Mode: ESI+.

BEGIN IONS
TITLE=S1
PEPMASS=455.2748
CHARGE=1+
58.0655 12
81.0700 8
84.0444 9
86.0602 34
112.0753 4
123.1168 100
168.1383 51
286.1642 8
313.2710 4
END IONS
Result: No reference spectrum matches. Tentative formulas, best first: C23H39N2O7+, score 0.50. Low-mass fragments fit 123.1168 C9H15+, 86.0602 C4H8NO+, 84.0444 C4H6NO+, 81.0700 C6H9+, 58.0655 C3H8N+. RT = 6.1 min

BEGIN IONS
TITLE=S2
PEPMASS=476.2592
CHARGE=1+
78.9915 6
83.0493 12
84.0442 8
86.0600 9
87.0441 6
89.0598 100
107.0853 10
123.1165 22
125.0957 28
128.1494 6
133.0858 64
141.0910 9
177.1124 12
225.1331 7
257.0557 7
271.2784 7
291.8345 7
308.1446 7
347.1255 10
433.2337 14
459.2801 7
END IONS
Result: Tentative composition C21H38N3O9+. This ion alone may not settle the call. Estimated probability 0.81. RT = 6.2 min.
Peak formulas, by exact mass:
- 83.0493 C5H7O+
- 84.0442 C4H6NO+
- 86.0600 C4H8NO+
- 87.0441 C4H7O2+
- 89.0598 C4H9O2+
- 107.0853 C8H11+
- 123.1165 C9H15+
- 125.0957 C8H13O+
- 133.0858 C6H13O3+
- 141.0910 C8H13O2+
- 177.1124 C8H17O4+
- 225.1331 C9H21O6+
- 257.0557 C13H9N2O4+
- 308.1446 C11H22N3O7+ (loss of C10H16O2)

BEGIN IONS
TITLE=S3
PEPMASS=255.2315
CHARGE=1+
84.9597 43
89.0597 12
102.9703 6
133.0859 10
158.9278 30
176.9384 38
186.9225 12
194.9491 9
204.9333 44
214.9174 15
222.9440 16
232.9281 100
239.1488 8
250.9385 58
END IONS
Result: Tentative composition C16H31O2+. Much of the strong signal is not assigned to this ion. RT = 6.1 min

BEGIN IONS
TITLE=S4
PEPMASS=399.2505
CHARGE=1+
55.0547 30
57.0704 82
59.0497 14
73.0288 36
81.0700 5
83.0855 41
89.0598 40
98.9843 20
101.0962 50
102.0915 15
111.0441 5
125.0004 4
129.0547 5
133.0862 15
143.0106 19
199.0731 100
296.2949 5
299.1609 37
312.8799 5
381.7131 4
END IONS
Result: Tentatively Tri(butoxyethyl)phosphate, CCCCOCCOP(=O)(OCCOCCCC)OCCOCCCC (C18H39O7P, [M+H]+). Estimated probability 0.56. RT = 6.4 min.
Chance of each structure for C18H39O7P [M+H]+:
- Tri(butoxyethyl)phosphate, CCCCOCCOP(=O)(OCCOCCCC)OCCOCCCC, p=0.56
- none of these, p=0.44
Peak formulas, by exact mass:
- 55.0547 C4H7+
- 57.0704 C4H9+
- 59.0497 C3H7O+
- 73.0288 C3H5O2+
- 81.0700 C6H9+
- 83.0855 C6H11+
- 89.0598 C4H9O2+
- 98.9843 H4O4P+
- 101.0962 C6H13O+
- 111.0441 C6H7O2+
- 125.0004 C2H6O4P+
- 129.0547 C6H9O3+
- 133.0862 C6H13O3+
- 143.0106 C2H8O5P+
- 199.0731 C6H16O5P+
- 299.1609 C12H28O6P+ (loss of C6H12O)

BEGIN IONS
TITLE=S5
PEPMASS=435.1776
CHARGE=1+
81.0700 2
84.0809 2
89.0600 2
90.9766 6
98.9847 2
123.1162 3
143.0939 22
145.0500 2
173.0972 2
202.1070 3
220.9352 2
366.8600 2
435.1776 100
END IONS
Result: Tentative composition C24H28NaO6+. This ion alone may not settle the call. RT = 5.9 min

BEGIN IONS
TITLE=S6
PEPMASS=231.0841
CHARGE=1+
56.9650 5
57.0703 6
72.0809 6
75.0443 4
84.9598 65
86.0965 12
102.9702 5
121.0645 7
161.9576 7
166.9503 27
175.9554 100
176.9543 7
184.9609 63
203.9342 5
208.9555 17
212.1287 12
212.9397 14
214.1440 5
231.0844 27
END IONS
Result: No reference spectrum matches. Formula: undetermined. Low-mass fragments fit 72.0809 C4H10N+, 57.0703 C4H9+. RT = 6.3 min

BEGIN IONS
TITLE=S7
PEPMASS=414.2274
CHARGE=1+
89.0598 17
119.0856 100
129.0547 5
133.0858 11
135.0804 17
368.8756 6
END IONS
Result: Tentative composition C24H32NO5+. Estimated probability 0.67. RT = 6.5 min.
Peak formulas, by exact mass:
- 119.0856 C9H11+
- 129.0547 C6H9O3+
- 135.0804 C9H11O+

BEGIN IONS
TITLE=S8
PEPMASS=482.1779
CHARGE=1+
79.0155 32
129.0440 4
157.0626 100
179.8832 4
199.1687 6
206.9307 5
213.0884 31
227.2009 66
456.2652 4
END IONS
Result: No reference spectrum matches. Tentative formulas, best first: C24H29NNaO8+, score 0.53. If right, neutral C24H29NO8, [M+Na]+. Assuming C24H29NNaO8+: fragments: 213.0884 C12H14NaO2+, 199.1687 C12H23O2+, 157.0626 C9H10NaO+, 79.0155 C3H4NaO+. RT = 6.5 min

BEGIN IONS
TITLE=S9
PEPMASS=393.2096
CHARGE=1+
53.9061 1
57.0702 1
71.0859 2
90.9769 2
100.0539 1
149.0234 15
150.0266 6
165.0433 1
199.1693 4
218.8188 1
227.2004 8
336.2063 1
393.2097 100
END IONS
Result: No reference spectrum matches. Formula: undetermined. Low-mass fragments fit 71.0859 C5H11+, 57.0702 C4H9+. RT = 5.8 min

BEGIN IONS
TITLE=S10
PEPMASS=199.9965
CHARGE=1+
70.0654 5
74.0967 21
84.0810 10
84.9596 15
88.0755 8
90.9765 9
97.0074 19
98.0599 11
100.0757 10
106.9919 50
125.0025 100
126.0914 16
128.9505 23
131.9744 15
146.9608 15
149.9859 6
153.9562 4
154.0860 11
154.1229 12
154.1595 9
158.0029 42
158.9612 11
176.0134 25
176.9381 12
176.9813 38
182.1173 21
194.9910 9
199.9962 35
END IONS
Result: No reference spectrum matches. Formula: undetermined. RT = 6.0 min

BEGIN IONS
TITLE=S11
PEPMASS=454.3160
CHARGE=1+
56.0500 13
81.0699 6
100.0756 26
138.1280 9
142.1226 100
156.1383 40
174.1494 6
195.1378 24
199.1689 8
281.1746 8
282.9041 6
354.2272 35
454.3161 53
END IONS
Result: Ion C25H44NO6+, likely [M+H]+ of C25H43NO6; structure open. Estimated probability 0.76. RT = 5.9 min.
Peak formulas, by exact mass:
- 56.0500 C3H6N+
- 81.0699 C6H9+
- 100.0756 C5H10NO+
- 138.1280 C9H16N+
- 142.1226 C8H16NO+
- 156.1383 C9H18NO+
- 174.1494 C9H20NO2+
- 195.1378 C12H19O2+
- 199.1689 C12H23O2+
- 281.1746 C16H25O4+ (loss of C9H19NO2)
- 354.2272 C19H32NO5+ (loss of C6H12O)
- 454.3161 C25H44NO6+ (precursor)

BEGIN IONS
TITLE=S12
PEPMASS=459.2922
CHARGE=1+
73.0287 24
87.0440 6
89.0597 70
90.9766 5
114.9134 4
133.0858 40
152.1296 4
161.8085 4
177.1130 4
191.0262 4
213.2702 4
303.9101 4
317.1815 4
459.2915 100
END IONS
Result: [M+Na]+ of C22H44O8; a weak lead is CCCCCCCCCCOCCOCCOCCOCCOCCOCC(=O)O or something close to it. A better scan would help confirm this. Estimated probability 0.59. RT = 6.2 min.
Chance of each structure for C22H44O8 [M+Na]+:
- CCCCCCCCCCOCCOCCOCCOCCOCCOCC(=O)O, p=0.59
- none of these, p=0.41
Peak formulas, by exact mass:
- 73.0287 C3H5O2+
- 87.0440 C4H7O2+
- 89.0597 C4H9O2+
- 133.0858 C6H13O3+
- 177.1130 C8H17O4+
- 459.2915 C22H44NaO8+ (precursor)

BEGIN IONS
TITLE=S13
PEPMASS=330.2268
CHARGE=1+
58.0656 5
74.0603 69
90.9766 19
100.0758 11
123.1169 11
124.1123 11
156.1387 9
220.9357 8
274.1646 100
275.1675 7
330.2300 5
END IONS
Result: Ion C17H32NO5+, likely [M+H]+ of C17H31NO5; structure open. Estimated probability 0.87. RT = 5.8 min.
Chance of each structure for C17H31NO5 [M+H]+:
- CC(=O)CC(=O)OC1CC(C)(C)N(OCC(C)(C)O)C(C)(C)C1, p=0.16
- CC(C)(C)OC(=O)CCC(=O)OC1CC(C)(C)N(O)C(C)(C)C1 (in silico), p=0.15
- none of these, p=0.69
Peak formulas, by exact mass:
- 58.0656 C3H8N+
- 74.0603 C3H8NO+
- 100.0758 C5H10NO+
- 123.1169 C9H15+
- 124.1123 C8H14N+
- 156.1387 C9H18NO+ (loss of C8H14O4)
- 274.1646 C13H24NO5+ (loss of C4H8)
- 330.2300 C17H32NO5+ (precursor)

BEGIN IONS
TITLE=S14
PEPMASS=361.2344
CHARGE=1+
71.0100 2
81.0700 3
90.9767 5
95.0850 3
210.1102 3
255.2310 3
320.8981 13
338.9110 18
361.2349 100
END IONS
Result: Composition C20H34NaO4+; not identified further. This ion alone may not settle the call. RT = 6.4 min

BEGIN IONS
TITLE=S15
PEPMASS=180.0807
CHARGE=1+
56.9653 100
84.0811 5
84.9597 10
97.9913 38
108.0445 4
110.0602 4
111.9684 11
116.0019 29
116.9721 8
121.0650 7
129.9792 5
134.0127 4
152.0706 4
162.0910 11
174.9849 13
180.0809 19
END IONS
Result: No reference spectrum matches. Formula: undetermined. Low-mass fragments fit 84.0811 C5H10N+. RT = 6.7 min

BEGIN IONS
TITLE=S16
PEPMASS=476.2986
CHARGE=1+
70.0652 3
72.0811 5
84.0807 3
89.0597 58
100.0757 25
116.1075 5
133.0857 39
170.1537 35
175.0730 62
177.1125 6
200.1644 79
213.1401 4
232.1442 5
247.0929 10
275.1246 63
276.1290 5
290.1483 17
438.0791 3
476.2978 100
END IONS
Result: Tentative composition C25H43NNaO6+. This ion alone may not settle the call. Estimated probability 0.62. RT = 5.9 min.
Peak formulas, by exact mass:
- 70.0652 C4H8N+
- 72.0811 C4H10N+
- 84.0807 C5H10N+
- 100.0757 C5H10NO+
- 116.1075 C6H14NO+
- 170.1537 C10H20NO+
- 175.0730 C9H12NaO2+
- 200.1644 C11H22NO2+
- 247.0929 C12H16NaO4+
- 275.1246 C14H20NaO4+
- 290.1483 C15H23NaO4+•
- 476.2978 C25H43NNaO6+ (precursor)

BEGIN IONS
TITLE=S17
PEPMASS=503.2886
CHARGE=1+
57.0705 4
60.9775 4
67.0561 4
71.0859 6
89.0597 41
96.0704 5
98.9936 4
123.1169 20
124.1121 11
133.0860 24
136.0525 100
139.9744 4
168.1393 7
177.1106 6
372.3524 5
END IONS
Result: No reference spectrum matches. Formula: undetermined. Low-mass fragments fit 133.0860 C6H13O3+, 124.1121 C8H14N+, 123.1169 C9H15+, 89.0597 C4H9O2+, 71.0859 C5H11+. RT = 6.7 min

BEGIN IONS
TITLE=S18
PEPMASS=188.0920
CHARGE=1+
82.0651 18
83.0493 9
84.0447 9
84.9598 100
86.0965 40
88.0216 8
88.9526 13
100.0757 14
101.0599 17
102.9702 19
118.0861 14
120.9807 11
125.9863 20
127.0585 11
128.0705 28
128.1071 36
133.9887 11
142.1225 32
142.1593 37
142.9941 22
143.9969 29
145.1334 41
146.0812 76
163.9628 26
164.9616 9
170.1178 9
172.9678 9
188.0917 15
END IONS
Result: Tentative composition C8H14NO4+. Much of the strong signal is not assigned to this ion. RT = 6.3 min

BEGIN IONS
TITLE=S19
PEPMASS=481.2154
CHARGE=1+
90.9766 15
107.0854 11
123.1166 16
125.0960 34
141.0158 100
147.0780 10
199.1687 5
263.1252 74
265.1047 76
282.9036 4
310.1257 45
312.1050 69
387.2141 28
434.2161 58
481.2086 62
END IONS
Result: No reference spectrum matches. Formula: undetermined. Low-mass fragments fit 123.1166 C9H15+, 107.0854 C8H11+. RT = 6.2 min

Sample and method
Instrument: Q Exactive
Study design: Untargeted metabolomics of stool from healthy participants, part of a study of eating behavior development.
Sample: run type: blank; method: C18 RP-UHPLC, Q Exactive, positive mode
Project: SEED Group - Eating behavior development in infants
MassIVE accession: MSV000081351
